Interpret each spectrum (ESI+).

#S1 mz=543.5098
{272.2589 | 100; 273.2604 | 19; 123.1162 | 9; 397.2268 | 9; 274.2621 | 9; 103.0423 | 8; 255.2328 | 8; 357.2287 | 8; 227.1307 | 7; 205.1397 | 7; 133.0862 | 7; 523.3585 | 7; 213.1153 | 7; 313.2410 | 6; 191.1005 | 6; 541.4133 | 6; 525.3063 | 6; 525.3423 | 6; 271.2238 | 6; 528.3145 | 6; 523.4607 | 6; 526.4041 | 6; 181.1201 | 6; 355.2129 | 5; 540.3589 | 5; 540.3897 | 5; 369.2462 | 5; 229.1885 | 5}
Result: Ion formula probably C32H67N2O4+. Confidence 0.57. Retention 6.4 min.
Peak assignments: m/z 123.1162 C9H15+; m/z 255.2328 C16H31O2+; m/z 272.2589 C16H34NO2+

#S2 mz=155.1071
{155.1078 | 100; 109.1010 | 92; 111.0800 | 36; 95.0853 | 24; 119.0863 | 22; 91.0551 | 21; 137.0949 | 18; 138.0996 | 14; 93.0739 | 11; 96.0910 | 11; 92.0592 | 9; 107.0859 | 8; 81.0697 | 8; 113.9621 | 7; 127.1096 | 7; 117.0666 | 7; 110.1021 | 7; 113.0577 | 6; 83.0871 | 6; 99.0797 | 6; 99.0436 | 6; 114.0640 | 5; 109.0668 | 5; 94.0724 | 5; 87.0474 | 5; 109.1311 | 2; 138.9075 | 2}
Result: C9H15O2+; most likely C9H14O2 as [M+H]+. No structure assigned. Confidence 0.87. Retention 6.6 min.
Peak assignments: m/z 81.0697 C6H9+ loss of C3H6O2; m/z 91.0551 C7H7+ loss of C2H8O2; m/z 95.0853 C7H11+ loss of C2H4O2; m/z 99.0436 C5H7O2+ loss of C4H8; m/z 99.0797 C6H11O+ loss of C3H4O; m/z 107.0859 C8H11+ loss of CH4O2; m/z 109.1010 C8H13+ loss of CH2O2; m/z 111.0800 C7H11O+ loss of C2H4O; m/z 119.0863 C9H11+ loss of 2 H2O; m/z 155.1078 C9H15O2+ precursor
Ranked candidates for C9H14O2 [M+H]+: 5-pent-1-enyloxolan-2-one, CCCC=CC1CCC(=O)O1, p=0.13; 5-(3-methylbut-1-enyl)oxolan-2-one, CC(C)C=CC1CCC(=O)O1, p=0.04; something else, p=0.83

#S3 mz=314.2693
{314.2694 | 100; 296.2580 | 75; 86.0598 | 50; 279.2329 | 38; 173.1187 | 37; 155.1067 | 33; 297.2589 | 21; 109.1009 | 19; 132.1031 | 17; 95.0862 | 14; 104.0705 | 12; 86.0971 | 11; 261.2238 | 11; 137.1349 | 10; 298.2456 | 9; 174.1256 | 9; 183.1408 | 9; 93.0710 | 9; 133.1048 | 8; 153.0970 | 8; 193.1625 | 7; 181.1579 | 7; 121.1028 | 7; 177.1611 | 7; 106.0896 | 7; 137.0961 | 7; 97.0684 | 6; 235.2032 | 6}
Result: C18H36NO3+; most likely C18H35NO3 as [M+H]+. No structure assigned. Confidence 0.83. Retention 6.6 min.
Peak assignments: m/z 86.0598 C4H8NO+; m/z 86.0971 C5H12N+; m/z 95.0862 C7H11+; m/z 104.0705 C4H10NO2+; m/z 109.1009 C8H13+; m/z 137.0961 C9H13O+; m/z 155.1067 C9H15O2+; m/z 181.1579 C12H21O+; m/z 279.2329 C18H31O2+ loss of H2O + NH3; m/z 296.2580 C18H34NO2+ loss of H2O; m/z 314.2694 C18H36NO3+ precursor

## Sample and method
Listed for the study as a whole: Homo sapiens, environmental samples
Instrument: maXis
Preparation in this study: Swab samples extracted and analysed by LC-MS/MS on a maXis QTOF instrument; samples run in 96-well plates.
This injection: material: house wall surface
Dataset: Amazon skin and environmental samples
Tags: Amazon, skin, environment
MassIVE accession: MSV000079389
